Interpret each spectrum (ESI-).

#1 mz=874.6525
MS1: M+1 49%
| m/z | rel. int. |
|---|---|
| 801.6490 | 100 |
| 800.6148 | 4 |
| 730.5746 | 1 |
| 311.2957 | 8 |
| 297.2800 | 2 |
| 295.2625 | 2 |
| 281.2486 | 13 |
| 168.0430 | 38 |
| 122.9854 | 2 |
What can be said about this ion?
Ion formula C48H93NO10P-; adduct and structure open. Elutes at 16.9 min. Energy setting: 30.

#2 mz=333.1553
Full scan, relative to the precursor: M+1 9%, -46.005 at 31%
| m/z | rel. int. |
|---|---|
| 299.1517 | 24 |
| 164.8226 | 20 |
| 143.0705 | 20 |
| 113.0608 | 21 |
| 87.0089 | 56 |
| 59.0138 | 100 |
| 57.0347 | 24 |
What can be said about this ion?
Tentative composition C15H25O8-. Elutes at 16.9 min. Energy setting: 30.
Peaks: 143.0705 C7H11O3-; 113.0608 C6H9O2-; 87.0089 C3H3O3-; 59.0138 C2H3O2-; 57.0347 C3H5O-

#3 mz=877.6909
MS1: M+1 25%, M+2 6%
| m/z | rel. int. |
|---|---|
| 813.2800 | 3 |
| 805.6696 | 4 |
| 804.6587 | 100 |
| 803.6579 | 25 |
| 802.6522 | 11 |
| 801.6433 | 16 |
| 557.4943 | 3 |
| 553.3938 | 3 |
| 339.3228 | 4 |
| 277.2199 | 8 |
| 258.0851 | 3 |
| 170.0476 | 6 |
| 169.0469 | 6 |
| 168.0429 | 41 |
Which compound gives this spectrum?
Tentative composition C48H96N2O9P-. The selected precursor is its M+2 isotope peak. Elutes at 16.9 min. Energy setting: 30.

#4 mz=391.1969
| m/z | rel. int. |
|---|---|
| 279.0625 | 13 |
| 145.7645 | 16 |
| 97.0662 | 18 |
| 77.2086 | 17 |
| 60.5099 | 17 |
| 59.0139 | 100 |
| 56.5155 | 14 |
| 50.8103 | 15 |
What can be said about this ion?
Tentative composition C18H31O9-. The spectrum may be mixed. Elutes at 16.9 min. Energy setting: 30.
Peaks: 97.0662 C6H9O-; 59.0139 C2H3O2-

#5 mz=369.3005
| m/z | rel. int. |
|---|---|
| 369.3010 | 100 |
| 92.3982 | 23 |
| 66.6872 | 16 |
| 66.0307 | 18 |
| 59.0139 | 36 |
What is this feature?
Ion formula C22H41O4-; adduct and structure open. This scan alone may not settle the call. The spectrum may be mixed. Elutes at 16.9 min. Energy setting: 30.

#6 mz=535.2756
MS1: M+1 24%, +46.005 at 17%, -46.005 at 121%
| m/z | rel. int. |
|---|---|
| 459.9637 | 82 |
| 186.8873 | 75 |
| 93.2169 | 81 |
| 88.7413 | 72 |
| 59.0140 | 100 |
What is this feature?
Tentative composition C25H43O12-. Another ion of the same compound would help confirm this. Some main peaks are unassigned, so the spectrum may be mixed. Elutes at 16.9 min. Energy setting: 30.

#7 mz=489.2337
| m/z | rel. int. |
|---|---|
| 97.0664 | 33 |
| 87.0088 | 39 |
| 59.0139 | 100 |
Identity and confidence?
Tentative composition C23H37O11-. The spectrum may be mixed. Elutes at 16.9 min. Energy setting: 30.
Peaks: 97.0664 C6H9O-; 87.0088 C3H3O3-; 59.0139 C2H3O2-

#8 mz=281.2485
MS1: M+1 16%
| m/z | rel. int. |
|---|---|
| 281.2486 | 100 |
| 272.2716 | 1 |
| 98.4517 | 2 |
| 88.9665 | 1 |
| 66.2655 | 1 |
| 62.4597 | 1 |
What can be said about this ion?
Ion formula C18H33O2-; adduct and structure open. May be an in-source fragment. Elutes at 16.9 min. Energy setting: 30.

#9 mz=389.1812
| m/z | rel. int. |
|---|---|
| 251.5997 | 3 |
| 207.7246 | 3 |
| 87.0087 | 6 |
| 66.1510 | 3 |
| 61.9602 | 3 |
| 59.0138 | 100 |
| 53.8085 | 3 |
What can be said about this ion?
Ion formula C18H29O9-; adduct and structure open. The spectrum may be mixed. Elutes at 16.9 min. Energy setting: 30.
Peaks: 87.0087 C3H3O3-; 59.0138 C2H3O2-

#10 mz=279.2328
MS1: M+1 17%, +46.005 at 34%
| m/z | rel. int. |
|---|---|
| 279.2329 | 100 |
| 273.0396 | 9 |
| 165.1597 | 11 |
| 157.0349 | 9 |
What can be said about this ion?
Tentative composition C18H31O2-. This scan alone may not settle the call. Elutes at 16.9 min. Energy setting: 30.

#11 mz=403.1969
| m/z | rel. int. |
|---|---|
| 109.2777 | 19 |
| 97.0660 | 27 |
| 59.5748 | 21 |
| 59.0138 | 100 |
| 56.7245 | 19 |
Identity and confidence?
Ion formula C19H31O9-; adduct and structure open. This scan alone may not settle the call. The spectrum may be mixed. Elutes at 16.9 min. Energy setting: 30.
Peaks: 97.0660 C6H9O-; 59.0138 C2H3O2-

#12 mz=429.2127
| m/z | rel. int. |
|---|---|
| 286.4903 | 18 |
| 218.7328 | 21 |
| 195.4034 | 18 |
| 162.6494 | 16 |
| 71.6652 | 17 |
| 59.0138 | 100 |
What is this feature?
Tentative composition C21H33O9-. This scan alone may not settle the call. The spectrum may be mixed. Elutes at 16.9 min. Energy setting: 30.
Peaks: 59.0138 C2H3O2-

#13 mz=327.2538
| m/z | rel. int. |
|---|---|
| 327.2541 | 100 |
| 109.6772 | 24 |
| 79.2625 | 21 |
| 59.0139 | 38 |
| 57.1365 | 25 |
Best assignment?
Ion formula C19H35O4-; adduct and structure open. This scan alone may not settle the call. The spectrum may be mixed. Elutes at 16.9 min. Energy setting: 30.

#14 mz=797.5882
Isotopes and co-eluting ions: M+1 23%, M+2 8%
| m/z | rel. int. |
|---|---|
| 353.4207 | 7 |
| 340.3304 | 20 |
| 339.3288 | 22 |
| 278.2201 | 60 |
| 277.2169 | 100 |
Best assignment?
Ion formula C45H83NO8P-; adduct and structure open. The selected precursor is its M+1 isotope peak. Elutes at 16.9 min. Energy setting: 30.

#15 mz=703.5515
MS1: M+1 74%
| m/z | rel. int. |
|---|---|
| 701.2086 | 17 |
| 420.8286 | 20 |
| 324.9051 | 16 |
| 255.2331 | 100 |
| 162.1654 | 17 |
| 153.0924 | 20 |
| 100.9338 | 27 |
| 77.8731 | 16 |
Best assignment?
Tentative composition C43H75O7-. This scan alone may not settle the call. Elutes at 16.9 min. Energy setting: 30.
Peaks: 255.2331 C16H31O2-; 153.0924 C9H13O2-

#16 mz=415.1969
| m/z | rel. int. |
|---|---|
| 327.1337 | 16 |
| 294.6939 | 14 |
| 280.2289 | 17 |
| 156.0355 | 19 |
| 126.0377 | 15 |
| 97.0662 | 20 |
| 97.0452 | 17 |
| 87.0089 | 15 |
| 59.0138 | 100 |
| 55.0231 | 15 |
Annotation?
Ion formula C20H31O9-; adduct and structure open. This scan alone may not settle the call. The spectrum may be mixed. Elutes at 16.9 min. Energy setting: 30.
Peaks: 97.0662 C6H9O-; 87.0089 C3H3O3-; 59.0138 C2H3O2-

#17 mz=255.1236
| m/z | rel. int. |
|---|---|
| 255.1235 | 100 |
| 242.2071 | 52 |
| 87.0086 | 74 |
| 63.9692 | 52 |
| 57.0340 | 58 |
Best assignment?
Tentative composition C13H19O5-. The spectrum may be mixed. Elutes at 16.9 min. Energy setting: 30.
Peaks: 255.1235 C13H19O5- (precursor); 87.0086 C3H3O3-; 57.0340 C3H5O-

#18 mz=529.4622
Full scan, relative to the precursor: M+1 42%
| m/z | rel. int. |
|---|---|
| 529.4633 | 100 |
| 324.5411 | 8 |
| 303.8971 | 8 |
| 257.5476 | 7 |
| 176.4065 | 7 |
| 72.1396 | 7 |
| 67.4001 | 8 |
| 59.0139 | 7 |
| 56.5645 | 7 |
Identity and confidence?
Tentative composition C35H61O3-. This scan alone may not settle the call. Elutes at 16.9 min. Energy setting: 30.

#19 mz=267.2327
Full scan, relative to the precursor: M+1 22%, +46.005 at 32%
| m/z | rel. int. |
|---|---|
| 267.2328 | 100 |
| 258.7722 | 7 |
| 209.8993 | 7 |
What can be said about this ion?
Ion formula C17H31O2-; adduct and structure open. This scan alone may not settle the call. Elutes at 16.9 min. Energy setting: 30.

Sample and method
MS platform: Thermo Orbitrap ID-X Tribrid
Study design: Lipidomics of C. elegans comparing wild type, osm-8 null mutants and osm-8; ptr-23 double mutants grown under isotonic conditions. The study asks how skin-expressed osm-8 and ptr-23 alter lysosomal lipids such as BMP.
Run type: pooled QC
Method: negative mode lipidomics, C18
This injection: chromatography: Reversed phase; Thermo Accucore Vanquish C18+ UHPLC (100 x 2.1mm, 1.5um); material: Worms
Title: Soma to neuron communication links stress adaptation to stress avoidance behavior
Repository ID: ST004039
